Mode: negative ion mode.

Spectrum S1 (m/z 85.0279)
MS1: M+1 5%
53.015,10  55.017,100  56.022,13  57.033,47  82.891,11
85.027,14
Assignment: C4H5O2-; most likely C4H6O2 as [M-H]-. No structure assigned. A better scan would help confirm this. Retention 4.6 min. Collision energy 30.
Peak assignments: 55.017: C3H3O- (CH2O lost); 57.033: C3H5O- (CO lost); 85.027: C4H5O2- precursor
Ranked candidates for C4H6O2 [M-H]-: Methacrylic acid, C=C(C)C(=O)O, p=0.31; 1,4-Butynediol, OCC#CCO, p=0.15; Crotonic acid, CC=CC(=O)O, p=0.11; buta-2,3-diene-1,2-diol, C=C=C(O)CO, p=0.06; Cyclopropane carboxylic acid, O=C(O)C1CC1, p=0.04; other, p=0.33

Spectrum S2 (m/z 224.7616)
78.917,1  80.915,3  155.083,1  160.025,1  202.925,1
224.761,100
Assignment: Reads as inorganic or metal-containing ion. Retention 4.6 min. Collision energy 30.

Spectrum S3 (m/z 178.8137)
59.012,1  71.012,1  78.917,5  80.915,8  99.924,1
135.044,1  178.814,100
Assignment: Reads as inorganic or metal-containing ion. Retention 4.6 min. Collision energy 30.

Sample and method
Organism: Homo sapiens
Acquired on: Thermo Q Exactive Plus Orbitrap
Method: HILIC, negative mode
Time: time point 6
Material: jejunum lumen supernatant
Run details: factor: Time point 6
Dataset: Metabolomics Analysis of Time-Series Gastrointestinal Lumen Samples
